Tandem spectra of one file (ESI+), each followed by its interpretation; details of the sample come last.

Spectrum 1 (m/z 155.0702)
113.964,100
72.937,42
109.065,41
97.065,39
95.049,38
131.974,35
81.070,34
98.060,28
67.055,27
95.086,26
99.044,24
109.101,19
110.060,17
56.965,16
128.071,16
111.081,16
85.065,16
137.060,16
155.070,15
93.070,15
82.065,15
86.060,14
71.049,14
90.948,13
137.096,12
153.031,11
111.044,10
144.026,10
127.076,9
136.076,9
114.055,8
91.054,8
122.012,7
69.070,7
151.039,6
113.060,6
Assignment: Ion C8H11O3+, likely [M+H]+ of C8H10O3; structure open. RT 1.0 min.

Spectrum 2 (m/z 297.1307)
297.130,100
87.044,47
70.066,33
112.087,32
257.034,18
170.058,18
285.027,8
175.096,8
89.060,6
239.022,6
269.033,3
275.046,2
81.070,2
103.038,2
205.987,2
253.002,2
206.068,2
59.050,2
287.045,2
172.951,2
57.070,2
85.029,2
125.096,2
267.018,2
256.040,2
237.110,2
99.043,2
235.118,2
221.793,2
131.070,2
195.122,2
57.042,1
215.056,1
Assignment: Fragments with one fitting formula: 89.060 C4H9O2+, 87.044 C4H7O2+, 70.066 C4H8N+. No formula scored well. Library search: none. RT 1.0 min.

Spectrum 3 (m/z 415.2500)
140.068,100
89.060,100 <C4H9O2+>
133.086,60 <C6H13O3+>
73.029,23 <C3H5O2+>
177.112,12 <C8H17O4+>
87.044,10 <C4H7O2+>
371.229,6 <C16H35O9+>
Assignment: Tentative composition C18H39O10+. This scan alone may not settle the call. RT 1.1 min.

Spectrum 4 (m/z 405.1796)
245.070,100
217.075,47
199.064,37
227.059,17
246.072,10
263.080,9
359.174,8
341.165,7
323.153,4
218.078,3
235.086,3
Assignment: Candidate ion formulas, none certain: C16H29N4O6S+ (score 0.13, explains 96%). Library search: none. RT 1.0 min.

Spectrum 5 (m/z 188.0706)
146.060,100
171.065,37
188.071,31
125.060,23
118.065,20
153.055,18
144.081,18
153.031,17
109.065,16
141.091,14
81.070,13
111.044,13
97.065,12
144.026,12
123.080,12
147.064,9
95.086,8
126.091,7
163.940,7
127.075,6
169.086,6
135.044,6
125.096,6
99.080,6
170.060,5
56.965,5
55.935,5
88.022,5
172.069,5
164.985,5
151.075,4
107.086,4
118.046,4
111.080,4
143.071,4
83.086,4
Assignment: Composition C11H10NO2+; not identified further. RT 1.0 min.

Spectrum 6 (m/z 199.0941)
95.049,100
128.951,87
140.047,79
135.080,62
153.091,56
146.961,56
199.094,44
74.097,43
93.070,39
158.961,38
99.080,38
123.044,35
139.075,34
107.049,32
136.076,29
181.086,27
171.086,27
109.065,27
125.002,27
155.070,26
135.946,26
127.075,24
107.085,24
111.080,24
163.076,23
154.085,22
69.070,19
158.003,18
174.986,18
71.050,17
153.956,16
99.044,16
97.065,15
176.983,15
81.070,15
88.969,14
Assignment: Fragments with one fitting formula: 69.070 C5H9+. No formula scored well. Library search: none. RT 1.1 min.

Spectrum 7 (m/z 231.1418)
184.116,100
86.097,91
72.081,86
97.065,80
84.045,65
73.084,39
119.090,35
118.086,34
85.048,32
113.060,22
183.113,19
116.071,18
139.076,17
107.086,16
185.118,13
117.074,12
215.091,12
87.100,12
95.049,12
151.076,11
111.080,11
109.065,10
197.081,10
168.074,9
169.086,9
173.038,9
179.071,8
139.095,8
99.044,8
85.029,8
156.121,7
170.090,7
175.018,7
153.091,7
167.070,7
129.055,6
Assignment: Ion C11H20NO4+, likely [M+H]+ of C11H19NO4; structure open. What was isolated is the M+1 isotope of that ion. RT 1.1 min.

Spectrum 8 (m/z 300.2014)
89.060,100 <C4H9O2+>
241.105,51
133.086,49 <C6H13O3+>
283.175,30 <C12H27O7+>
177.113,14
205.039,11
112.087,10
87.044,9 <C4H7O2+>
284.179,9
239.149,8 <C10H23O6+>
70.066,8
187.028,7
140.068,7
81.070,4 <C6H9+>
227.022,4
90.063,4
Assignment: Tentatively Hexaethylene glycol, OCCOCCOCCOCCOCCOCCO (C12H26O7, [M+NH4]+). Likely class: Organooxygen compounds. RT 1.0 min.
Candidates for C12H26O7 [M+NH4]+, with the chance of each: 0.68 Hexaethylene glycol, OCCOCCOCCOCCOCCOCCO | 0.32 other

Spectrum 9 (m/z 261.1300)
261.131,100 <C10H22NaO6+ (precursor)>
143.107,15 <C8H15O2+>
125.096,8 <C8H13O+>
171.086,7
187.028,4
180.090,4
107.085,3 <C8H11+>
243.031,3
205.038,3
113.060,2 <C6H9O2+>
71.050,2 <C4H7O+>
97.101,1 <C7H13+>
57.070,1 <C4H9+>
85.065,1 <C5H9O+>
162.080,1
95.049,1 <C6H7O+>
144.110,1
215.058,1
158.974,1
217.052,1
144.994,1
90.948,1
86.096,1
99.044,1 <C5H7O2+>
55.935,1
181.086,1
242.175,1
126.099,1
116.963,1
132.101,1
Assignment: Tentatively pentaethylene glycol, OCCOCCOCCOCCOCCO (C10H22O6, [M+Na]+). This ion alone may not settle the call. RT 1.0 min.

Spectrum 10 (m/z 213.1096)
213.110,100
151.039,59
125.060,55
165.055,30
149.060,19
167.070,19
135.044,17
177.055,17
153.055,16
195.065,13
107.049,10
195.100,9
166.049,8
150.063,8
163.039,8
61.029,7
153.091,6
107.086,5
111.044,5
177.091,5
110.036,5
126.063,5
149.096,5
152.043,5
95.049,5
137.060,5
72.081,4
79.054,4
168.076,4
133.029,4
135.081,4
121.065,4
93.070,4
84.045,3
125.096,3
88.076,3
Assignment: Tentative composition C9H18NaO4+. This spectrum alone may not be enough to confirm it. Some main peaks are unassigned, so the spectrum may be mixed. RT 1.1 min.

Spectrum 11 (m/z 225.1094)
225.110,100 <C10H18NaO4+ (precursor)>
183.100,12 <C8H16NaO3+>
165.055,8
93.070,8 <C7H9+>
114.066,6
207.100,6 <C10H16NaO3+>
121.065,6 <C8H9O+>
155.975,6
184.970,4
200.972,3
113.964,3
177.956,3
73.029,3 <C3H5O2+>
125.060,3 <C7H9O2+>
79.054,3 <C6H7+>
111.080,3 <C7H11O+>
58.066,3
107.085,2 <C8H11+>
97.065,2 <C6H9O+>
182.026,2
156.983,2
119.086,1 <C9H11+>
165.091,1 <C10H13O2+>
87.044,1 <C4H7O2+>
123.080,1 <C8H11O+>
141.958,1
95.049,1 <C6H7O+>
161.096,1
99.044,1 <C5H7O2+>
57.034,1 <C3H5O+>
89.060,1 <C4H9O2+>
139.075,1 <C8H11O2+>
179.071,1
85.028,1 <C4H5O2+>
90.947,1
159.970,1
Assignment: Ion C10H18NaO4+, likely [M+Na]+ of C10H18O4; structure open. This scan alone may not settle the call. RT 1.1 min.
Candidates for C10H18O4 [M+Na]+, with the chance of each: 0.10 Sebacic acid, O=C(O)CCCCCCCCC(=O)O | 0.90 other

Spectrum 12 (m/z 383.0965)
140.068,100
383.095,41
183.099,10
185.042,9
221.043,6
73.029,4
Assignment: Composition C15H20NaO10+; not identified further. Some main peaks are unassigned, so the spectrum may be mixed. RT 1.1 min.

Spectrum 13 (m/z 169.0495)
141.055,100 <C7H9O3+>
169.050,65 <C8H9O4+ (precursor)>
109.029,35 <C6H5O2+>
125.060,25 <C7H9O2+>
126.031,21 <C6H6O3+•>
123.080,21
95.086,17
109.065,16
81.070,14 <C6H9+>
151.075,14
111.044,11 <C6H7O2+>
155.034,9 <C7H7O4+>
81.034,8 <C5H5O+>
154.026,8
142.058,8
105.070,7
84.960,7
97.065,7 <C6H9O+>
126.063,6
111.081,5
107.085,5
95.049,5 <C6H7O+>
127.040,5 <C6H7O3+>
141.091,4
128.951,4
133.065,4
111.007,4 <C5H3O3+>
56.965,4
67.055,4
150.064,4
93.070,4
116.966,4
126.055,3
146.963,3
69.034,3
161.049,3
Assignment: Ion C8H9O4+, likely [M+H]+ of C8H8O4; structure open. RT 1.1 min.
Candidates for C8H8O4 [M+H]+, with the chance of each: 0.11 (4-methoxy-6-oxocyclohexa-1,3-dien-1-yl) formate, COC1=CC=C(OC=O)C(=O)C1 | 0.06 (2-hydroxy-4-methoxyphenyl) formate, COc1ccc(OC=O)c(O)c1 | 0.04 2,6-Dimethoxyquinone, COC1=CC(=O)C=C(OC)C1=O | 0.79 other

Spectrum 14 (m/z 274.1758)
169.086,100 <C9H13O3+>
151.075,39 <C9H11O2+>
229.119,33 <C10H17N2O4+>
192.040,27
61.040,26
168.102,9 <C9H14NO2+>
171.086,9
81.070,9 <C6H9+>
239.126,7
215.089,5
215.055,5
99.044,5 <C5H7O2+>
123.080,5 <C8H11O+>
125.060,5 <C7H9O2+>
170.089,5
109.064,4
84.960,4
133.064,4
230.122,4
180.091,3
105.070,3
85.029,3
255.071,3
141.091,3
257.041,3
83.049,3
Assignment: Ion C12H24N3O4+, likely [M+H]+ of C12H23N3O4; structure open. This scan alone may not settle the call. RT 1.0 min.

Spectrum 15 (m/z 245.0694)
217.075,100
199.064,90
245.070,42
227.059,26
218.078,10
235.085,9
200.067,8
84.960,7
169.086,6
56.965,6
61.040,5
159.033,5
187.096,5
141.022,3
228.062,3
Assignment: Likely metal adduct ion. RT 1.0 min.

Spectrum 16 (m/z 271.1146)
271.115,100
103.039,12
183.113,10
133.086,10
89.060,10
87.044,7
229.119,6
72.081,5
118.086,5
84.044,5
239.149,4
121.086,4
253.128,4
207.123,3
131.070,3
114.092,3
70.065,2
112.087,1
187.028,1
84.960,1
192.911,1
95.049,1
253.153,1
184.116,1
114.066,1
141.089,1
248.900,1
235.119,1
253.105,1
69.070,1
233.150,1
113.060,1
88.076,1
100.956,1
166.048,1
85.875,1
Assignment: Fragments with one fitting formula: 121.086 C5H13O3+, 118.086 C5H12NO2+, 103.039 C4H7O3+, 89.060 C4H9O2+, 88.076 C4H10NO+, 87.044 C4H7O2+, 84.044 C4H6NO+, 70.065 C4H8N+, 69.070 C5H9+. No formula scored well. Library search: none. RT 1.1 min.

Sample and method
Organism or sample type: Homo sapiens
Mass spectrometer: Q Exactive
Run details: method: C18 reverse phase, positive ESI, Q Exactive; material: feces; extract: ethanol-water (9:1); time: day 4
